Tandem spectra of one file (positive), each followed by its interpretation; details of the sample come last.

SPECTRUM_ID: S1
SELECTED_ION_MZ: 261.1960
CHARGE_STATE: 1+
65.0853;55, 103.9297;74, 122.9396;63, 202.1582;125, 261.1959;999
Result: Ion formula probably C16H25N2O+. tR 7.3 min.

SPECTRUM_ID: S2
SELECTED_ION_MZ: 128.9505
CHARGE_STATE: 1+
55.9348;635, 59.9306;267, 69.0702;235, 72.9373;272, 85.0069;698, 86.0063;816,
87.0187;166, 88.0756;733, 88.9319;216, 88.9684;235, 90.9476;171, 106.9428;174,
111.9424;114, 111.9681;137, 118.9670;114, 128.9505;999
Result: Likely iron adduct ion: FeC2H3NO2+. A better scan would help confirm this. Estimated probability 0.95. tR 7.3 min.

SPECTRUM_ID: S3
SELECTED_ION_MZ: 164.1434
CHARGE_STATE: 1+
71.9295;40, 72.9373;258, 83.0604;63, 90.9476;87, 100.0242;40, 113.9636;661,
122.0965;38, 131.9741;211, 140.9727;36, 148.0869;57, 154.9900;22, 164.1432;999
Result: Likely inorganic or metal-containing ion. Estimated probability 0.80. tR 7.4 min.

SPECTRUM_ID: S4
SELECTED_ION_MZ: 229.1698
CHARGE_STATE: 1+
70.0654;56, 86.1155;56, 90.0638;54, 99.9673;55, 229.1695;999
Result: Ion formula C15H21N2+; adduct and structure open. Another ion of the same compound would help confirm this. tR 7.4 min.

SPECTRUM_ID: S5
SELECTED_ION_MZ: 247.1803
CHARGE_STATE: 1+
124.0876;104, 176.1440;82 = C12H18N+ (loss of C3H5NO), 188.1426;112 = C13H18N+ (loss of C2H5NO), 200.2223;63, 220.1081;60, 247.1810;999 = precursor
Result: Ion C15H23N2O+, likely [M+H]+ of C15H22N2O; structure open. Estimated probability 0.79. tR 7.4 min.

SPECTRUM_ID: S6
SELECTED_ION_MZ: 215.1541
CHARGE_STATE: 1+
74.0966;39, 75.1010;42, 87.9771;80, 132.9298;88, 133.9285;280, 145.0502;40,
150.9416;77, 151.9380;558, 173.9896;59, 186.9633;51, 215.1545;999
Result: Likely inorganic or metal-containing ion. Estimated probability 0.80. tR 7.4 min.

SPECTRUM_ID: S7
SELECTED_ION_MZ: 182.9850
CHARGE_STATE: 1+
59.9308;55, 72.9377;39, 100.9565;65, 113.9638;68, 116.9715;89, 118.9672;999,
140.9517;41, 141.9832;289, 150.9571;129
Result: Likely inorganic or metal-containing ion. Estimated probability 0.80. tR 7.5 min.

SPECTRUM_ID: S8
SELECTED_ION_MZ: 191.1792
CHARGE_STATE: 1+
65.0201;29, 69.0701;180 = C5H9+, 81.0698;68 = C6H9+, 83.0856;53 = C6H11+, 93.0698;183 = C7H9+ (loss of C7H14), 95.0854;589 = C7H11+ (loss of C7H12),
97.1011;72 = C7H13+ (loss of C7H10), 107.0853;314 = C8H11+ (loss of C6H12), 109.1010;273 = C8H13+ (loss of C6H10), 121.1012;619 = C9H13+ (loss of C5H10), 123.1164;35, 134.0965;150,
135.1164;534 = C10H15+ (loss of C4H8), 148.1118;949, 149.1333;37, 174.1275;224, 191.1793;999 = precursor
Result: Ion formula C14H23+; adduct and structure open. Estimated probability 1.00. tR 7.5 min.

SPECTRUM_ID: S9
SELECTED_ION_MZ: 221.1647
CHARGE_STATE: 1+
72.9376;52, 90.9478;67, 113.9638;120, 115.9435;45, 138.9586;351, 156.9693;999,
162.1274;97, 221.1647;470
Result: Likely inorganic or metal-containing ion. Estimated probability 0.80. tR 7.5 min.

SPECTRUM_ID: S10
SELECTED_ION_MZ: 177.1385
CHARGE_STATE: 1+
58.0654;17 = C3H8N+, 60.0001;10, 70.9418;15, 88.0212;13, 91.0540;16 = C7H7+ (loss of C4H10N2), 107.1427;13,
117.9859;12, 119.0490;64, 121.1011;14 = C9H13+ (loss of C2H4N2), 134.0962;289 = C9H12N+ (loss of C2H5N), 135.0997;13, 136.0865;17,
153.9372;15, 154.9733;12, 160.1120;11, 177.1382;999 = precursor
Result: Ion C11H17N2+, likely [M+H]+ of C11H16N2; structure open. Estimated probability 0.88. tR 7.5 min.
Candidates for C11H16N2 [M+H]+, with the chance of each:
  1-(3-Methylphenyl)piperazine, Cc1cccc(N2CCNCC2)c1, p=0.20
  1-(4-methylphenyl)piperazine, Cc1ccc(N2CCNCC2)cc1, p=0.05
  Ortho-Methylphenylpiperazine, Cc1ccccc1N1CCNCC1, p=0.03
  1-methyl-3-phenylpiperazine, CN1CCNC(c2ccccc2)C1, p=0.03
  something else, p=0.69

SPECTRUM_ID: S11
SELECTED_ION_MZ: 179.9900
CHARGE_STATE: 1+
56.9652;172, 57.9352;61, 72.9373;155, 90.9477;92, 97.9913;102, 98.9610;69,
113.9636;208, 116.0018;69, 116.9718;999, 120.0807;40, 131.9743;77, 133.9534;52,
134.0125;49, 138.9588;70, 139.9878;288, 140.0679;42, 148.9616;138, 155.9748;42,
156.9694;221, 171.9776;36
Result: Likely inorganic or metal-containing ion. Estimated probability 0.80. tR 7.5 min.

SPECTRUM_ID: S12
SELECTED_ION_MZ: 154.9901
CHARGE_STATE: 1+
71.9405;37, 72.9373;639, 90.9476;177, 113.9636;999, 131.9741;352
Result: Likely inorganic or metal-containing ion. Estimated probability 0.80. tR 7.5 min.

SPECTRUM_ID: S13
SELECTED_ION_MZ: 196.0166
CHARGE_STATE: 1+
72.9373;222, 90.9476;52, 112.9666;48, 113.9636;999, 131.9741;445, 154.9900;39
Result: Likely inorganic or metal-containing ion. Estimated probability 0.80. tR 7.6 min.

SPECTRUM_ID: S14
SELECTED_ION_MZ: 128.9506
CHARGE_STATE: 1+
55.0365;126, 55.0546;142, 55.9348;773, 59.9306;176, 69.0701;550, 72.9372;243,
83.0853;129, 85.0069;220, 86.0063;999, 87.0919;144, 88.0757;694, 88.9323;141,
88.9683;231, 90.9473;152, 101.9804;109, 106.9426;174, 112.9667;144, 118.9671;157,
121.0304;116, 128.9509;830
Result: Likely iron adduct ion: FeC2H3NO2+. A better scan would help confirm this. Estimated probability 0.95. tR 7.7 min.

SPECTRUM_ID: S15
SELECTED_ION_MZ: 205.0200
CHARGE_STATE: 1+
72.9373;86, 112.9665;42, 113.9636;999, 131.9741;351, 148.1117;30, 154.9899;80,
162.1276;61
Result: Likely inorganic or metal-containing ion. Estimated probability 0.80. tR 7.7 min.

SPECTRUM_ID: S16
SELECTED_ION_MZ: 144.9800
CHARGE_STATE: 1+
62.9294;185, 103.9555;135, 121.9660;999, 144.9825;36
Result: Likely inorganic or metal-containing ion. A better scan would help confirm this. Estimated probability 0.78. tR 7.7 min.

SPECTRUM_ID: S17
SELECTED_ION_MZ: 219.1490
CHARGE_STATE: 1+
62.9228;18, 67.0543;27 = C5H7+, 81.0699;50 = C6H9+, 93.0699;99 = C7H9+, 95.0852;41 = C7H11+, 107.0855;31 = C8H11+,
118.0802;21, 121.1009;112 = C9H13+ (loss of C4H6N2O), 134.0964;38 = C9H12N+ (loss of C4H7NO), 135.1169;130 = C10H15+ (loss of C3H4N2O), 136.9636;26, 146.0683;21,
148.1126;190 = C10H14N+ (loss of C3H5NO), 149.1324;33 = C11H17+ (loss of C2H2N2O), 154.9740;77, 159.1175;24 = C12H15+ (loss of CH4N2O), 160.1117;85 = C11H14N+ (loss of C2H5NO), 162.1275;48 = C11H16N+ (loss of C2H3NO),
163.1480;81 = C12H19+ (loss of CN2O), 171.1814;24, 174.1278;148 = C12H16N+ (loss of CH3NO), 176.1435;88 = C12H18N+ (loss of HNCO), 202.1580;37, 219.1493;999 = precursor
Result: Ion formula probably C13H19N2O+. Estimated probability 0.89. tR 7.7 min.

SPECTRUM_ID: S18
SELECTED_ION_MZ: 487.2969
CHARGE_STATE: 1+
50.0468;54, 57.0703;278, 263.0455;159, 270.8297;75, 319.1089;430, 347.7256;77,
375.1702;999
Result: Ion formula C29H44O4P+; adduct and structure open. tR 7.8 min.

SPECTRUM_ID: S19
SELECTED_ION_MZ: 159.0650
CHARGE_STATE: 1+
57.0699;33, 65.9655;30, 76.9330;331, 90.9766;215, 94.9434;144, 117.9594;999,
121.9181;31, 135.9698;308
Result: Likely inorganic or metal-containing ion. Estimated probability 0.80. tR 7.8 min.

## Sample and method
Sample origin: Rattus norvegicus
Mass spectrometer: Q Exactive
Preparation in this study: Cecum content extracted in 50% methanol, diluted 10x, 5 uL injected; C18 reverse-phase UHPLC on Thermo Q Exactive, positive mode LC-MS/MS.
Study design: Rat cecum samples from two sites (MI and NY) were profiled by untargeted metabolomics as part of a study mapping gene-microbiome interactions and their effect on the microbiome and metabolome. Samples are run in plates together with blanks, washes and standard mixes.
Run details: setting: site MI; method: C18 reverse phase, positive mode, Q Exactive; material: cecum; extract: 50% MeOH
Data set: CMI - SEED - Cecum Metabolomics
